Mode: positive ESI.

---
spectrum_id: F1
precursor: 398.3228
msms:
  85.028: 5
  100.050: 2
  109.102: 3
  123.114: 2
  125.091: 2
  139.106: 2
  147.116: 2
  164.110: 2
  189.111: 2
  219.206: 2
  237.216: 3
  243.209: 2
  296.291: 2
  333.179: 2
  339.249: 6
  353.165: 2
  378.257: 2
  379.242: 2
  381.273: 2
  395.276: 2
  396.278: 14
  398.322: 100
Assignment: Mass differences fit C3H9N to 339.249. By mass alone: 109.102 C8H13+. Eluted at 5.8 min.

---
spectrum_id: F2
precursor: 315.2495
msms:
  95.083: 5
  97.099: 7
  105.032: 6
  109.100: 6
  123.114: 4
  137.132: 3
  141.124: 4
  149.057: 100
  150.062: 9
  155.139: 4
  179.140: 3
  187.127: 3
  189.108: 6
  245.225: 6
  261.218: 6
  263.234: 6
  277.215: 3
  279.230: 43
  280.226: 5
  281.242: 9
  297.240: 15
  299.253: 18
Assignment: Ion formula probably C18H35O4+. This ion alone may not settle the call. Some main peaks are unassigned, so the spectrum may be mixed. Eluted at 5.6 min.

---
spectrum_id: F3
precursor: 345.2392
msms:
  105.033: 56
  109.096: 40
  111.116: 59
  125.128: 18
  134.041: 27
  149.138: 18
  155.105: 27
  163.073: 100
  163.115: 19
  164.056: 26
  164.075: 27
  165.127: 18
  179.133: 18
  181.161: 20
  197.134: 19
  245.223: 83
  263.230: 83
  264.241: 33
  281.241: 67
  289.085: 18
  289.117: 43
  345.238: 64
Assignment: By mass alone: 149.138 C5H17N4O+, 111.116 C8H15+. Eluted at 5.8 min.

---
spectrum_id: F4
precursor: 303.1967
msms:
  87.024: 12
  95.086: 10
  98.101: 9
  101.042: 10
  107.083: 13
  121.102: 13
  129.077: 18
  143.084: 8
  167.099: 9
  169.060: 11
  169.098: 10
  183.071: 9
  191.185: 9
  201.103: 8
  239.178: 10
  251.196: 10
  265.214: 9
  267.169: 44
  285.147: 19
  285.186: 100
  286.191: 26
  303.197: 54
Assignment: Ion formula probably C19H27O3+. Eluted at 5.2 min.

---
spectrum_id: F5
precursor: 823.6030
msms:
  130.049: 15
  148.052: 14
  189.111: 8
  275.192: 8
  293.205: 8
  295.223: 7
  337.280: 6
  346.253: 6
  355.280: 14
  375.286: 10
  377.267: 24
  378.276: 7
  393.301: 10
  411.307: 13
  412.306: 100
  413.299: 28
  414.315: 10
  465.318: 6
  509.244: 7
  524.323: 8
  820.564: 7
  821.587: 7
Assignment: Ion formula probably C46H83N2O10+. This ion alone may not settle the call. Eluted at 6.6 min.
Peak assignments: m/z 130.049 C5H8NO3+; m/z 189.111 C9H17O4+; m/z 293.205 C13H29N2O5+; m/z 295.223 C13H31N2O5+; m/z 346.253 C25H32N+; m/z 393.301 C24H41O4+; m/z 412.306 C23H42NO5+; m/z 414.315 C30H40N+; m/z 524.323 C28H46NO8+

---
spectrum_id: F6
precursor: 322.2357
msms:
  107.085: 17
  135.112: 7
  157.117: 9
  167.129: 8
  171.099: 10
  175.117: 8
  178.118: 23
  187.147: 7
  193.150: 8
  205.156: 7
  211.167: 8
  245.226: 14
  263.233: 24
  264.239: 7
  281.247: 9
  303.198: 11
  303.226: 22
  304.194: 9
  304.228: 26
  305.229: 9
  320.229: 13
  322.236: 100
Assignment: Ion formula probably C19H32NO3+. Eluted at 6.2 min.

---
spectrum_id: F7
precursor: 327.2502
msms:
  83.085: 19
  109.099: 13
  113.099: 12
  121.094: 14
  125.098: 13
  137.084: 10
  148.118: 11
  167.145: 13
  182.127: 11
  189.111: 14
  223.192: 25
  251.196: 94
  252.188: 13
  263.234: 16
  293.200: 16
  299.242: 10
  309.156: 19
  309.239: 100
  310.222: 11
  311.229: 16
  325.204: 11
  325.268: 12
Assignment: Ion formula probably C19H35O4+. This scan alone may not settle the call. Eluted at 6.0 min.

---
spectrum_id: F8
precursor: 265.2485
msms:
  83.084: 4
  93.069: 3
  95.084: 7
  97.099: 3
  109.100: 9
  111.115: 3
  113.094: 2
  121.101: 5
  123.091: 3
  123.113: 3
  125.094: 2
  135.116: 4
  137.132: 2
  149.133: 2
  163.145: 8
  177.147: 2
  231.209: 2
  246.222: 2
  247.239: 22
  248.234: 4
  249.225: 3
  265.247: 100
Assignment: Mass differences fit H2O to 247.239. By mass alone: 83.084 C6H11+. Ranked ion formulas (unconfirmed): C16H34NaO+, score 0.17. Eluted at 6.5 min.

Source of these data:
Source: Homo sapiens
Instrument: maXis
Material: skin swab
Clinical group: deceased
Extract: 80% methanol
Treatment: decomposition of donor body outdoors
Method: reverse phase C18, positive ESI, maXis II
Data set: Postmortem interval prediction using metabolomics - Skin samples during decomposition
